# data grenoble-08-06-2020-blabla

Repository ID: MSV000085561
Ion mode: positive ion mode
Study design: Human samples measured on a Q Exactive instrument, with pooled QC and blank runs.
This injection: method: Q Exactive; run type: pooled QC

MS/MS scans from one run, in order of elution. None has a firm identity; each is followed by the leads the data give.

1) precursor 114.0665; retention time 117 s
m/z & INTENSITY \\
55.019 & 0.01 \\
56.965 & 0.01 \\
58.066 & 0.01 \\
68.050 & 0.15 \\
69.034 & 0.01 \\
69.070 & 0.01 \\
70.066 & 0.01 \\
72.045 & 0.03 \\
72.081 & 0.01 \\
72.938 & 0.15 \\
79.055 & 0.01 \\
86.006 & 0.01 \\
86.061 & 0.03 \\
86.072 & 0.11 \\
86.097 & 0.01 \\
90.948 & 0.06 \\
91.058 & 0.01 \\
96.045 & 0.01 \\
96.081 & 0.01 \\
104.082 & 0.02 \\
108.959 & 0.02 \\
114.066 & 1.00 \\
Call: Tentative composition C4H8N3O+.

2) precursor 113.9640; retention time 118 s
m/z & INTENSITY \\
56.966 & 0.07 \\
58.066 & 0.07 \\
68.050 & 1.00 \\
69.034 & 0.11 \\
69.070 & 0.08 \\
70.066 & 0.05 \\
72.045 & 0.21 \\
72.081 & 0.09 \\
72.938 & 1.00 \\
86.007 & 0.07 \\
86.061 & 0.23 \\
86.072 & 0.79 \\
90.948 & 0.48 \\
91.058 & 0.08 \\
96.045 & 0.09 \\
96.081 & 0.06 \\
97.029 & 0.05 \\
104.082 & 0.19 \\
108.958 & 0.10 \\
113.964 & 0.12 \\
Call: Probably not a sample metabolite as such: iron adduct ion, FeC2H4NO+.

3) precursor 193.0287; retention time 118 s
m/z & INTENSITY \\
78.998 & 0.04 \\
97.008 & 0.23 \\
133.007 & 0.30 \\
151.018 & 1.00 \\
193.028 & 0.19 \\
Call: Precursor loses C2H2O to 151.018, C2H4O2 to 133.007.

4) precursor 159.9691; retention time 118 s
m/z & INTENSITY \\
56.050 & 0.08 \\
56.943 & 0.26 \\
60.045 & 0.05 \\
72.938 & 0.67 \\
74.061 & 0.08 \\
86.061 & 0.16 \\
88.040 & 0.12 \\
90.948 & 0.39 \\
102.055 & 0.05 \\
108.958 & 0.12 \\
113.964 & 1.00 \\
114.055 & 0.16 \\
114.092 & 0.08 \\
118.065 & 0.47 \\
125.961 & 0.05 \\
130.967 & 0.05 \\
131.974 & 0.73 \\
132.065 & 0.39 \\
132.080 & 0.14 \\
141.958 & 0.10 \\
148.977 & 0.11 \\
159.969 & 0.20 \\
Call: Likely inorganic or metal-containing ion.

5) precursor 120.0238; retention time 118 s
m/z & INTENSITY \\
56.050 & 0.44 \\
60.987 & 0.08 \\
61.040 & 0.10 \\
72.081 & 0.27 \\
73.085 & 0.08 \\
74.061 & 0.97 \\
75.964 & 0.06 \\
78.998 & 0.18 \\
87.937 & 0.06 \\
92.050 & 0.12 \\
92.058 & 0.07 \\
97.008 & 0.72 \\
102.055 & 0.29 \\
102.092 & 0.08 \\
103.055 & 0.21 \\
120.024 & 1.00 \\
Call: Unassigned.

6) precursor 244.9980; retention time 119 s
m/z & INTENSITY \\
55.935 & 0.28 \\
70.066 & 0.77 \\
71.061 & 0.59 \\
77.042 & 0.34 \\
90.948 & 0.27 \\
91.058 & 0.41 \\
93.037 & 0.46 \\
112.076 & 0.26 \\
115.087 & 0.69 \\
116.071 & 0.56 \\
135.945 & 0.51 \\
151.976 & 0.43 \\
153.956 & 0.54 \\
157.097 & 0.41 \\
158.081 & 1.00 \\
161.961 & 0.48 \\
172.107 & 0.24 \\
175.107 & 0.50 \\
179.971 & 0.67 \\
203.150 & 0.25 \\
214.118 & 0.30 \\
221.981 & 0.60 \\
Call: Probably not a sample metabolite as such: iron adduct ion, FeC7H11NO5+.

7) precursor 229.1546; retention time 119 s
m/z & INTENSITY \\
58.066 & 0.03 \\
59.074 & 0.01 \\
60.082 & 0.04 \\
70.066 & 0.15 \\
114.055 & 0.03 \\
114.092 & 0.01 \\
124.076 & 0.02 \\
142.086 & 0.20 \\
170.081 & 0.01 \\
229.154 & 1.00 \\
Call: [M]+ of C11H21N2O3, probably Tmap, CC(C(=O)N1CCCC1C(=O)[O-])[N+](C)(C)C. Likely class: Carboxylic acids and derivatives.
Candidates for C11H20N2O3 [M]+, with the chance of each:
  Tmap, CC(C(=O)N1CCCC1C(=O)[O-])[N+](C)(C)C (0.71)
  not listed (0.29)
Fragment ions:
  229.154 = C11H21N2O3+ precursor
  142.086 = C7H12NO2+ (loss of C4H9NO)
  124.076 = C7H10NO+
  114.055 = C5H8NO2+
  70.066 = C4H8N+ pyrrolinium (proline/pyrrolidine immonium)
  60.082 = C3H10N+ protonated trimethylamine
  58.066 = C3H8N+

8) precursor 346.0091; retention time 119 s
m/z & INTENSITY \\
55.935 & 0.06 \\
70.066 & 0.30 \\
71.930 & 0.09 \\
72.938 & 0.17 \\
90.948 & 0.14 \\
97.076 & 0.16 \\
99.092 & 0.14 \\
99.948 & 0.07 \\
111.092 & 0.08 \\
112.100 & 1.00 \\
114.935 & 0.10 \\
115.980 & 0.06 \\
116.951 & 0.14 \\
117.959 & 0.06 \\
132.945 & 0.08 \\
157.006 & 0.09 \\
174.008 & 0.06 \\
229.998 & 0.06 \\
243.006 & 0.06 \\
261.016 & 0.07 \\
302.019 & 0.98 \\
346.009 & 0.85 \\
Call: Probably not a sample metabolite as such: iron adduct ion, FeC10H14N2O8+.

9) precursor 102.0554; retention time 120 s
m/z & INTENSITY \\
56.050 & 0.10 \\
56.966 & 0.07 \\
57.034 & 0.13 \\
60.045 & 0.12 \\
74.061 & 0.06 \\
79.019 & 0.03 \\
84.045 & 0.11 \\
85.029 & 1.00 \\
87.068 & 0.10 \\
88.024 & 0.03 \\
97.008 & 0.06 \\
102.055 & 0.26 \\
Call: Likely formula C4H7NO2 ([M+H]+, ion C4H8NO2+).
Candidates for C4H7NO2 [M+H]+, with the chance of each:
  Acetoacetamide, CC(=O)CC(N)=O (0.27)
  not listed (0.73)
Fragment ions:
  102.055 = C4H8NO2+ precursor
  85.029 = C4H5O2+ (loss of NH3)
  84.045 = C4H6NO+ (loss of H2O)
  74.061 = C3H8NO+ (loss of CO)
  60.045 = C2H6NO+ (loss of C2H2O)
  57.034 = C3H5O+ (loss of CH3NO)
  56.050 = C3H6N+ (loss of CH2O2)

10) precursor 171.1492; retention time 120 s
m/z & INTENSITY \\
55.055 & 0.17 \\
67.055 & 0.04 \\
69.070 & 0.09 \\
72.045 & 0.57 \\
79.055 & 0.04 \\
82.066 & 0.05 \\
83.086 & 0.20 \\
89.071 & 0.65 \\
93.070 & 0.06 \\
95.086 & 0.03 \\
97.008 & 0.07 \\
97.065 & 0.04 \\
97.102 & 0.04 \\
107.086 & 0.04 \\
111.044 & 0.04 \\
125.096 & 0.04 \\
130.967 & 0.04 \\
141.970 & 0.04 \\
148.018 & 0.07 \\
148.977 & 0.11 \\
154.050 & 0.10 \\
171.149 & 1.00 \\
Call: Likely formula C9H18N2O ([M+H]+, ion C9H19N2O+).
Candidates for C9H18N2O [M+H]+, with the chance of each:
  3-Cyclohexyl-1,1-dimethylurea, CN(C)C(=O)NC1CCCCC1 (0.47)
  not listed (0.53)
Fragment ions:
  171.149 = C9H19N2O+ precursor
  125.096 = C8H13O+ (loss of CH6N2)
  107.086 = C8H11+ (loss of CH8N2O)
  97.102 = C7H13+ (loss of C2H6N2O)
  97.065 = C6H9O+ (loss of C3H10N2)
  95.086 = C7H11+ (loss of C2H8N2O)
  93.070 = C7H9+ (loss of C2H10N2O)
  89.071 = C3H9N2O+ (loss of C6H10)
  83.086 = C6H11+ (loss of C3H8N2O)
  82.066 = C5H8N+ (loss of C4H11NO)
  79.055 = C6H7+ (loss of C3H12N2O)
  72.045 = C3H6NO+ (loss of C6H13N)
  69.070 = C5H9+
  67.055 = C5H7+
  55.055 = C4H7+

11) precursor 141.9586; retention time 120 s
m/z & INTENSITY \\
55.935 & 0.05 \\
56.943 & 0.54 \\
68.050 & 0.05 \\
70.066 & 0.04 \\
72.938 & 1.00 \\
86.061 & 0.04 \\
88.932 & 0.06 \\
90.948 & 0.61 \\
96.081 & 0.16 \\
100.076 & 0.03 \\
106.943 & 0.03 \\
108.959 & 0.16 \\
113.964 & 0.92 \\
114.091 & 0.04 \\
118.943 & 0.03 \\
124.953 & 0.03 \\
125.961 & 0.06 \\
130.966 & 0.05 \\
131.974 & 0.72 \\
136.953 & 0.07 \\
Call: Likely inorganic or metal-containing ion.

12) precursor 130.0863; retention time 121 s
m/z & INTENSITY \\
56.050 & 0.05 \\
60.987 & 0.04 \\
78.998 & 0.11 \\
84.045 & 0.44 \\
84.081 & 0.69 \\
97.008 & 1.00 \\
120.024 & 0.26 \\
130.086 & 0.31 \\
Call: Ion formula C6H12NO2+; adduct and structure open.

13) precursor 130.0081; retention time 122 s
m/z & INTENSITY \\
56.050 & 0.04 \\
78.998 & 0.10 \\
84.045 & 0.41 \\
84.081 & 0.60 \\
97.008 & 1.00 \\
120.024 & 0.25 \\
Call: Probably not a sample metabolite as such: aluminium adduct ion, AlC3H5NO3+.

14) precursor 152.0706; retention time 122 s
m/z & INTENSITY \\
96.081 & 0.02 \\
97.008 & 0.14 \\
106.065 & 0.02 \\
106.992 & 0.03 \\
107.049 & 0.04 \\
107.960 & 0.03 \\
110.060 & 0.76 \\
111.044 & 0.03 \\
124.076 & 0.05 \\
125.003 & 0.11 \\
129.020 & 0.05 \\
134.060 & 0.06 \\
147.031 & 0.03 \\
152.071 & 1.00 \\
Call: [M+H]+ of C8H9NO2; best candidate, uncertain: Acetaminophen, CC(=O)Nc1ccc(O)cc1.
Candidates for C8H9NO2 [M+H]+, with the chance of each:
  Acetaminophen, CC(=O)Nc1ccc(O)cc1 (0.68)
  not listed (0.32)
Fragment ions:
  152.071 = C8H10NO2+ precursor
  134.060 = C8H8NO+ (loss of H2O)
  124.076 = C7H10NO+ (loss of CO)
  110.060 = C6H8NO+ (loss of C2H2O)
  107.049 = C7H7O+ (loss of CH3NO)

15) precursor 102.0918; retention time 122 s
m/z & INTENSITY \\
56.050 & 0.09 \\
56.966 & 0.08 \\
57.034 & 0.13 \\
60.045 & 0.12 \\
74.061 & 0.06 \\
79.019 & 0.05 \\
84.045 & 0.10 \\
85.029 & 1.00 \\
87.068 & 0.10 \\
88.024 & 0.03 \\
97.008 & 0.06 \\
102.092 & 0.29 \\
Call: Tentative composition C5H12NO+. Much of the strong signal is not assigned to this ion.
